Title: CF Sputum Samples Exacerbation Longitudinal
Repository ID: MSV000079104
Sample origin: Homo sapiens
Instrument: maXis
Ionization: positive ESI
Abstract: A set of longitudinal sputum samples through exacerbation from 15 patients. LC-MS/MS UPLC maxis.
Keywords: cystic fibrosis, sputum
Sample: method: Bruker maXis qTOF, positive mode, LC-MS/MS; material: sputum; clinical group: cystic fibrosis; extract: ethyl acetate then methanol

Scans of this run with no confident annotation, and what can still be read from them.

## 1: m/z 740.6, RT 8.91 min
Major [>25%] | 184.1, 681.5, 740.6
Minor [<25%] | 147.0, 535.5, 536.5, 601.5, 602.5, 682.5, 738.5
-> Ion formula probably C42H79NO7P+. This scan alone may not settle the call.

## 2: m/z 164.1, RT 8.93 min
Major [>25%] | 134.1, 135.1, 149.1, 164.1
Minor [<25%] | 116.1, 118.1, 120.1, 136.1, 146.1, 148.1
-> Ion C11H18N+, likely [M+H]+ of C11H17N; structure open. This scan alone may not settle the call. Estimated probability 0.73.

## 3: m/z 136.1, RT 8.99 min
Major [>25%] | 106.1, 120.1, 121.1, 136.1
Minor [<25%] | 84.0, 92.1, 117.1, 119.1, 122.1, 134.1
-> Composition C9H14N+; not identified further.

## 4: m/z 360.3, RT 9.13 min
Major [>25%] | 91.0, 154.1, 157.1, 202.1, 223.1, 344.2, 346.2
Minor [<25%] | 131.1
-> Composition C22H43NNaO+; not identified further. Another ion of the same compound would help confirm this.

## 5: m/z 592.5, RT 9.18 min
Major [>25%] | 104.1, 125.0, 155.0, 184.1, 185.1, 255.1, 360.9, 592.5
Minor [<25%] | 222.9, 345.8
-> Ion formula probably C32H67NO6P+. This scan alone may not settle the call.

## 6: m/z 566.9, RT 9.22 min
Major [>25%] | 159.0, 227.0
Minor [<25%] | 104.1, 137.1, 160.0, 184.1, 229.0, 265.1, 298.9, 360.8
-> Reads as inorganic or metal-containing ion. Estimated probability 0.65.

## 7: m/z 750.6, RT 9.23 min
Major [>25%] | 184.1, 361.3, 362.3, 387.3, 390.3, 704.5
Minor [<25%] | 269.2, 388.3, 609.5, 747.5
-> Ion formula probably C43H77NO7P+. Estimated probability 0.82.

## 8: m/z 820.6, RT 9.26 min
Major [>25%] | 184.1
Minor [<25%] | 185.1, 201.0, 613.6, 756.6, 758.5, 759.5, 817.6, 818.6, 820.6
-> Ion C48H87NO7P+, likely [M+H]+ of C48H86NO7P; structure open. Estimated probability 0.75.

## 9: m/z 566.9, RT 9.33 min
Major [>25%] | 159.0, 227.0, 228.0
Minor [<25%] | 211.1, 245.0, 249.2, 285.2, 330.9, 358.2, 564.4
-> Probably not a sample metabolite as such: salt cluster ion, C8O8F12Na5+. This scan alone may not settle the call. Estimated probability 0.82.

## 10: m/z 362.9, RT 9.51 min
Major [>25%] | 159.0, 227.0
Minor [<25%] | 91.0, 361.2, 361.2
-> Reads as inorganic or metal-containing ion. Estimated probability 0.80.

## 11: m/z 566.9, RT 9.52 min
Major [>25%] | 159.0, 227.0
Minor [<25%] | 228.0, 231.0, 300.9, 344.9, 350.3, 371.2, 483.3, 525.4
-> Probably not a sample metabolite as such: salt cluster ion, C8O8F12Na5+. This scan alone may not settle the call. Estimated probability 0.83.

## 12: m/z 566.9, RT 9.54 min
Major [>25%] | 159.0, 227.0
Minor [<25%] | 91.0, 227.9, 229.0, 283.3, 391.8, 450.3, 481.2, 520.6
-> Reads as inorganic or metal-containing ion. Estimated probability 0.65.

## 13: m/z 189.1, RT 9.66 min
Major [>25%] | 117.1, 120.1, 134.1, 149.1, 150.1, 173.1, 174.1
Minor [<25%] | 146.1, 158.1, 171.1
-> Composition C12H17N2+; not identified further. This scan alone may not settle the call.

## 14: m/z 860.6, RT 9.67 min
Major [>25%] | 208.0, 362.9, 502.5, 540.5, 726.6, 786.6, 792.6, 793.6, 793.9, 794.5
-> Ion formula probably C47H84NNaO9P+. Another ion of the same compound would help confirm this.

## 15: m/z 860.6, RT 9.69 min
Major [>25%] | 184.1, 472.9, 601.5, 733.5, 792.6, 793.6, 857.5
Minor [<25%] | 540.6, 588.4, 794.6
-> Ion formula probably C47H84NNaO9P+. Another ion of the same compound would help confirm this.

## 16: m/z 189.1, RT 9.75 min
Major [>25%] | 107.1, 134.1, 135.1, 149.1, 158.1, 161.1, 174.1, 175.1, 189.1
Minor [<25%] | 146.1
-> Ion formula probably C12H17N2+.

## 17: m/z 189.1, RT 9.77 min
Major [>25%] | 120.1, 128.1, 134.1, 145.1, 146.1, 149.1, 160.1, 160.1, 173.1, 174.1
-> Composition C12H17N2+; not identified further. This scan alone may not settle the call.

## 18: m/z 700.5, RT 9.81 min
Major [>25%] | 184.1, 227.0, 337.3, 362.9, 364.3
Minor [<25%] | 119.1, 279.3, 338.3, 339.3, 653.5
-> Ion formula probably C39H75NO7P+.

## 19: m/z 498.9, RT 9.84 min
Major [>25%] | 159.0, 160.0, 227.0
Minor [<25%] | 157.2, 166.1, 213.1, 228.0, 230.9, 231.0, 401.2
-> Reads as inorganic or metal-containing ion. This scan alone may not settle the call. Estimated probability 0.73.

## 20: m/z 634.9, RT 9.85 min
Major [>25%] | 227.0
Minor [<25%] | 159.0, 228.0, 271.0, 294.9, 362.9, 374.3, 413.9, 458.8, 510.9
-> Reads as inorganic or metal-containing ion. This scan alone may not settle the call. Estimated probability 0.75.

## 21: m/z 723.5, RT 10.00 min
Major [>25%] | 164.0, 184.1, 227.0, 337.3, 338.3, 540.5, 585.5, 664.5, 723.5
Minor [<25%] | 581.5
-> Ion formula probably C39H77N2NaO6P+. Another ion of the same compound would help confirm this.

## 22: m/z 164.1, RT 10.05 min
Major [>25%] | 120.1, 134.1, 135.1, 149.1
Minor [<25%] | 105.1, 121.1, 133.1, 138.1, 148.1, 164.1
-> Ion C11H18N+, likely [M+H]+ of C11H17N; structure open. This scan alone may not settle the call. Estimated probability 0.93.

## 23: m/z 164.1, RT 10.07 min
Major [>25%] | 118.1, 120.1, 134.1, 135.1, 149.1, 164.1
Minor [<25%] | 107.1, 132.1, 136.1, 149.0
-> Ion C11H18N+, likely [M+H]+ of C11H17N; structure open.

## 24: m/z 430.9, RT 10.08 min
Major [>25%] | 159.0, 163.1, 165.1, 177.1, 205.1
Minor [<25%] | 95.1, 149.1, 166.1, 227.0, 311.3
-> Reads as inorganic or metal-containing ion. This scan alone may not settle the call. Estimated probability 0.74.

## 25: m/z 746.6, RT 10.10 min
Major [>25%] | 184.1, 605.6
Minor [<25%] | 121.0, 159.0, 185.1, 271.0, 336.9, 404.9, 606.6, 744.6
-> Ion formula probably C41H81NO8P+. This scan alone may not settle the call. Estimated probability 0.79.

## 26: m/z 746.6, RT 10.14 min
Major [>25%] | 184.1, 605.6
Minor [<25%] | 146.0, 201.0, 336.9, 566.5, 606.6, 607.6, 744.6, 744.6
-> Ion formula probably C41H81NO8P+. Estimated probability 0.58.

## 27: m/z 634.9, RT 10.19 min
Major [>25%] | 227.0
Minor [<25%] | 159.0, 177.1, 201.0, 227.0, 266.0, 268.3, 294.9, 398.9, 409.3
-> Reads as inorganic or metal-containing ion. This scan alone may not settle the call. Estimated probability 0.78.

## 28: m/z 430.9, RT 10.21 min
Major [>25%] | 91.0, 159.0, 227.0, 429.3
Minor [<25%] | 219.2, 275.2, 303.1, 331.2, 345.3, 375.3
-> Reads as inorganic or metal-containing ion. This scan alone may not settle the call. Estimated probability 0.76.

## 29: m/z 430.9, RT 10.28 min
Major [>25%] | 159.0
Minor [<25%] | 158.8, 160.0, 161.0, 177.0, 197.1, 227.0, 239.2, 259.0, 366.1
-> Reads as inorganic or metal-containing ion. This scan alone may not settle the call. Estimated probability 0.74.

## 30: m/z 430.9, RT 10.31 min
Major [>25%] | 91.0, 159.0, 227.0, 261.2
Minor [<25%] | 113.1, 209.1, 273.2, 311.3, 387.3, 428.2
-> Reads as inorganic or metal-containing ion. This scan alone may not settle the call. Estimated probability 0.77.

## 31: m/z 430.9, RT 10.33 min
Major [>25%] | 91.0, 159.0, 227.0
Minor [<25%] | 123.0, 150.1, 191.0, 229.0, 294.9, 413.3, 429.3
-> Reads as inorganic or metal-containing ion. This scan alone may not settle the call. Estimated probability 0.76.

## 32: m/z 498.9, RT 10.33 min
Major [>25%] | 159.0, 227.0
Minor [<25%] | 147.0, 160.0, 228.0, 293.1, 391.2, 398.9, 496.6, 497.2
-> Reads as inorganic or metal-containing ion. This scan alone may not settle the call. Estimated probability 0.68.

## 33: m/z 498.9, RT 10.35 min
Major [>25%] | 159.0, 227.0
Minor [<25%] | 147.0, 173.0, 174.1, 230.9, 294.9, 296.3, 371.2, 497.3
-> Reads as inorganic or metal-containing ion. This scan alone may not settle the call. Estimated probability 0.76.

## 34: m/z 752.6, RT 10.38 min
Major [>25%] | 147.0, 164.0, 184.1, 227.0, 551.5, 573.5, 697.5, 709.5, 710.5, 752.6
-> Ion formula probably C41H80NNaO7P+. Another ion of the same compound would help confirm this.
